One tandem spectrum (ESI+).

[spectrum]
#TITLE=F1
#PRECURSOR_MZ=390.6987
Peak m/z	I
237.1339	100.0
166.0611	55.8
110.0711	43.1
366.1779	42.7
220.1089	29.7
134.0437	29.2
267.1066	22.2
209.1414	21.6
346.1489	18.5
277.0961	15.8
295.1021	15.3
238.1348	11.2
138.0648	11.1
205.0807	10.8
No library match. Formula: undetermined. Low-mass fragments fit 110.0711 C5H8N3+. RT = 2.4 min

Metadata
Organism or sample type: Mus musculus
MS platform: impact
Method: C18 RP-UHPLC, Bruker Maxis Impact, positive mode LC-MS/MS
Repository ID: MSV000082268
